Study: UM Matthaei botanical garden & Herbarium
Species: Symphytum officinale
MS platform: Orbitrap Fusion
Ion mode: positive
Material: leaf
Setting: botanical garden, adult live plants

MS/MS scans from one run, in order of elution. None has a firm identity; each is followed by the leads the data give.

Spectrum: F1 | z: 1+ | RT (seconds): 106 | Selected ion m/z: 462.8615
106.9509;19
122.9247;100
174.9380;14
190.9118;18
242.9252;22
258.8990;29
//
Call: Reads as inorganic or metal-containing ion.

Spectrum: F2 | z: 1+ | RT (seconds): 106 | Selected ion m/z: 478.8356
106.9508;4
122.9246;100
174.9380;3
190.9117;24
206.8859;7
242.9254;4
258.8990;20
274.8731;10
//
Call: Reads as inorganic or metal-containing ion.

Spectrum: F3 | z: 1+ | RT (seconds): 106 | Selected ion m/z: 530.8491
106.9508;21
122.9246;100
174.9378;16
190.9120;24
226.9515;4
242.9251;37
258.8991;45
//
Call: Reads as inorganic or metal-containing ion.

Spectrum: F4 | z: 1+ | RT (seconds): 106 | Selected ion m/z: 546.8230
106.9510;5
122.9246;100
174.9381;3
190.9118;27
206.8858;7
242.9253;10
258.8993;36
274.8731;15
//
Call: Reads as inorganic or metal-containing ion.

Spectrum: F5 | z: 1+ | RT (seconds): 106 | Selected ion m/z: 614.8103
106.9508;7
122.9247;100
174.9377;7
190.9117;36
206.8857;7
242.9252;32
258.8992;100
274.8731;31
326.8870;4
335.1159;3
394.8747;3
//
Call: Reads as inorganic or metal-containing ion.

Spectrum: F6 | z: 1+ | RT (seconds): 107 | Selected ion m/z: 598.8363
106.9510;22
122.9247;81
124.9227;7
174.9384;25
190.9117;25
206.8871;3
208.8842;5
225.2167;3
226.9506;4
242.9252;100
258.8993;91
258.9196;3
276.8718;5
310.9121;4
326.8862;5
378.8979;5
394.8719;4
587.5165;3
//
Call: Reads as inorganic or metal-containing ion.

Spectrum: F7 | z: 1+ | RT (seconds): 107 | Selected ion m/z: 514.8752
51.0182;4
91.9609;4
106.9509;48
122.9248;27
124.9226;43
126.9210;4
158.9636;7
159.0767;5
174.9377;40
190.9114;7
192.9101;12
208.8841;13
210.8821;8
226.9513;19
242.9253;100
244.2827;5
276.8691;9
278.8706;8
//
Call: Reads as inorganic or metal-containing ion.

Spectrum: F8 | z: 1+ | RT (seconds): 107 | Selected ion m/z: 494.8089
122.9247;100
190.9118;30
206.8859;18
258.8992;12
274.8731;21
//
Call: Reads as inorganic or metal-containing ion.

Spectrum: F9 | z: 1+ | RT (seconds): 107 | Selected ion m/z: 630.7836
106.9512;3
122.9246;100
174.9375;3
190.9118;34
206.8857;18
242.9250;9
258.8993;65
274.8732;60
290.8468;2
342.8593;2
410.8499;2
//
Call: Reads as inorganic or metal-containing ion.

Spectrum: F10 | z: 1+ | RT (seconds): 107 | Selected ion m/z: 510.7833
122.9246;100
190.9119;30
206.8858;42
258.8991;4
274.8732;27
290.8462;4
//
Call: Reads as inorganic or metal-containing ion.

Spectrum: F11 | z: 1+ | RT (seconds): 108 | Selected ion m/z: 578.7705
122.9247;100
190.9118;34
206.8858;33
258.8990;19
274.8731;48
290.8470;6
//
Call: Reads as inorganic or metal-containing ion.

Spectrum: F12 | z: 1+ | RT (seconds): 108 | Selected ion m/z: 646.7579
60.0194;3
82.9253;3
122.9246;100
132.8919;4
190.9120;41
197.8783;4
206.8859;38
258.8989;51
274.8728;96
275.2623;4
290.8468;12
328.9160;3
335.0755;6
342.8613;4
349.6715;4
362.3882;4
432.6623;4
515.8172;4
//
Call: Reads as inorganic or metal-containing ion.

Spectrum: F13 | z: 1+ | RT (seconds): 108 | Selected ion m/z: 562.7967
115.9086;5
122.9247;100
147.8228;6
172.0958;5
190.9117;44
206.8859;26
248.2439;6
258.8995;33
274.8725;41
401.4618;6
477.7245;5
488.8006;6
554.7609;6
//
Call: Reads as inorganic or metal-containing ion.

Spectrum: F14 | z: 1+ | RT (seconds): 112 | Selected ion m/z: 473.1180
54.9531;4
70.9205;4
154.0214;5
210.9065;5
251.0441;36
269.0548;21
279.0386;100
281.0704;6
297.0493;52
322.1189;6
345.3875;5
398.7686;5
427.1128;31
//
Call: Neutral losses: CH2O2 to 427.1128. Formula candidates: C22H21N2O10+ 0.54. Top candidate: [M+H]+ of C22H20N2O10. If C22H21N2O10+: assigned ions: 427.1128 C21H19N2O8+, 269.0548 C14H9N2O4+.

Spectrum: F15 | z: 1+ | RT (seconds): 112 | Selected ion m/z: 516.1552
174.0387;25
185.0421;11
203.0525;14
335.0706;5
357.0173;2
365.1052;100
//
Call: Ion formula probably C18H30NO16+. Another ion of the same compound would help confirm this.

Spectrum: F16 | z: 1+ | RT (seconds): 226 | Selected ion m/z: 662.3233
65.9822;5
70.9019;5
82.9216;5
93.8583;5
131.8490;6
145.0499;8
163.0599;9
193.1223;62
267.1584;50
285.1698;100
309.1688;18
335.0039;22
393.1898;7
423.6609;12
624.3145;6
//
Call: Ion C27H52NO17+, likely [M+NH4]+ of C27H48O17; structure open.
Assigned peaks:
m/z 145.0499 C6H9O4+
m/z 163.0599 C6H11O5+
m/z 193.1223 C12H17O2+
m/z 267.1584 C15H23O4+
m/z 285.1698 C15H25O5+
m/z 309.1688 C17H25O5+

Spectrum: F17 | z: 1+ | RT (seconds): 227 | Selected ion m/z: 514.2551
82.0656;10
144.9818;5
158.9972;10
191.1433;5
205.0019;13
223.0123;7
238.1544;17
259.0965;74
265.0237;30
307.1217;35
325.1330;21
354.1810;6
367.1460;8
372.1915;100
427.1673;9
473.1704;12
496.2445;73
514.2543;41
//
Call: Neutral losses: H2O to 496.2445. Low-mass fragments fit 82.0656 C5H8N+.

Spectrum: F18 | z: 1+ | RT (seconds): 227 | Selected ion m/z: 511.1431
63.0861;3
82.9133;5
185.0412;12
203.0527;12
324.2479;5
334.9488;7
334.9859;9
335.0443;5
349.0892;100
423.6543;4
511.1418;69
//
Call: Ion formula probably C21H28NaO13+.
Assigned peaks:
m/z 203.0527 C6H12NaO6+
m/z 334.9859 C8H8NaO13+
m/z 349.0892 C15H18NaO8+
m/z 511.1418 C21H28NaO13+ (precursor)
Ranked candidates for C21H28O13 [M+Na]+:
14% O=C(C=Cc1ccc(O)cc1)OCC1OC(CO)(OC2OC(CO)C(O)C(O)C2O)C(O)C1O
5% O=C(C=Cc1ccc(O)cc1)OCC1OC(OC2(CO)OC(CO)C(O)C2O)C(O)C(O)C1O
4% O=C(Cc1ccccc1)C(=O)OCC1(OC2OC(CO)C(O)C(O)C2O)OC(CO)C(O)C1O
77% none of these

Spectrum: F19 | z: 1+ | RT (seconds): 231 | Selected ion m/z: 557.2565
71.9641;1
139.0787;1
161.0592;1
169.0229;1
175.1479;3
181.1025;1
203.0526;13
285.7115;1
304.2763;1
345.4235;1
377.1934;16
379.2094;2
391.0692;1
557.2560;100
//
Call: [M+Na]+ of C25H42O12; a weak lead is CC1=C(C=CC(C)OC2OC(CO)C(O)C(O)C2O)C(C)(C)CC(OC2OC(CO)C(O)C(O)C2O)C1 or something close to it. Likely class: Prenol lipids.
Assigned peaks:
m/z 161.0592 C10H9O2+
m/z 175.1479 C13H19+
m/z 203.0526 C6H12NaO6+
m/z 377.1934 C19H30NaO6+
m/z 379.2094 C19H32NaO6+
m/z 557.2560 C25H42NaO12+ (precursor)
Ranked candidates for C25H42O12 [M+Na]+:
60% CC1=C(C=CC(C)OC2OC(CO)C(O)C(O)C2O)C(C)(C)CC(OC2OC(CO)C(O)C(O)C2O)C1
40% none of these

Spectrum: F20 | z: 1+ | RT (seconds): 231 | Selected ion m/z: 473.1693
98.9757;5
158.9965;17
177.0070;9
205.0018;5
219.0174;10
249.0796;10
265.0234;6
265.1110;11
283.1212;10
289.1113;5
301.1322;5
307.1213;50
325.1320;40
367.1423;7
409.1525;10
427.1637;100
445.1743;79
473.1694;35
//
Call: Reads as metal adduct ion.

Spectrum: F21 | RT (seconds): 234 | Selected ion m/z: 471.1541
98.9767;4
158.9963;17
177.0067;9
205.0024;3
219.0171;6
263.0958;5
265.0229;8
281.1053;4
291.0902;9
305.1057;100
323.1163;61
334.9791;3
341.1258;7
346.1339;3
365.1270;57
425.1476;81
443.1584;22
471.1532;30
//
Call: Neutral losses: CO to 443.1584, CH2O2 to 425.1476. Formula candidates: C19H27N4O8S+ 0.11.

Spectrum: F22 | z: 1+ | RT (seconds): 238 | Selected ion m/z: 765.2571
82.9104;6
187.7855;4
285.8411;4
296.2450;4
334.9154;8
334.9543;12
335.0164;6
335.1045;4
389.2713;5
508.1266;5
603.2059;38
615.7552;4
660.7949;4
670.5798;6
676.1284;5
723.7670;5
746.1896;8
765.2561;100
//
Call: [M+Na]+ of C34H46O18; a weak lead is Eleutheroside E, COc1cc(C2OCC3C(c4cc(OC)c(OC5OC(CO)C(O)C(O)C5O)c(OC)c4)OCC23)cc(OC)c1OC1OC(CO)C(O)C(O)C1O or something close to it.

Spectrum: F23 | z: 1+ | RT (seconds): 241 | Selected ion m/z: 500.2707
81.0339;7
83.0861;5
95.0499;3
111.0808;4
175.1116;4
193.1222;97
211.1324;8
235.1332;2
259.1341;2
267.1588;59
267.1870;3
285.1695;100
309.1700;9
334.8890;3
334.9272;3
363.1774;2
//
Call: Ion formula probably C21H42NO12+.
Assigned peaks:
m/z 81.0339 C5H5O+
m/z 83.0861 C6H11+
m/z 111.0808 C7H11O+
m/z 175.1116 C12H15O+
m/z 193.1222 C12H17O2+
m/z 211.1324 C12H19O3+
m/z 267.1588 C15H23O4+

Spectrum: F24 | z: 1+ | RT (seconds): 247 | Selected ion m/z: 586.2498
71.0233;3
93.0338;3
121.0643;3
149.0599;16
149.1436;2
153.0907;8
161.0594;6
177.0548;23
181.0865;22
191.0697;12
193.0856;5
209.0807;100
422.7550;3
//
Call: [M+NH4]+ of C27H36O13; a weak lead is Citrusin B, COc1cc(C(O)C(CO)Oc2c(OC)cc(C=CCO)cc2OC)ccc1OC1OC(CO)C(O)C(O)C1O or something close to it.
Assigned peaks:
m/z 149.0599 C9H9O2+
m/z 153.0907 C9H13O2+
m/z 161.0594 C10H9O2+
m/z 177.0548 C10H9O3+
m/z 181.0865 C10H13O3+
m/z 191.0697 C11H11O3+
m/z 193.0856 C11H13O3+
m/z 209.0807 C11H13O4+
Ranked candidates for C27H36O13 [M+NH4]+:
30% Citrusin B, COc1cc(C(O)C(CO)Oc2c(OC)cc(C=CCO)cc2OC)ccc1OC1OC(CO)C(O)C(O)C1O
11% Guaiacylglycerol beta-sinapyl ether 7-O-glucoside, COc1cc(C(OC2OC(CO)C(O)C(O)C2O)C(CO)Oc2c(OC)cc(C=CCO)cc2OC)ccc1O
3% COc1cc(C(O)C(CO)Oc2c(OC)cc(C=CCOC3OC(CO)C(O)C(O)C3O)cc2OC)ccc1O
56% none of these

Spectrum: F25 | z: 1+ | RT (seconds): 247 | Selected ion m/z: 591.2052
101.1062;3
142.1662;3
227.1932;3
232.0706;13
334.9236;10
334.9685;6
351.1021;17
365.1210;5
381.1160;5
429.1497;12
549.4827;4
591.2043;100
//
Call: Ion formula probably C27H36NaO13+. This scan alone may not settle the call.
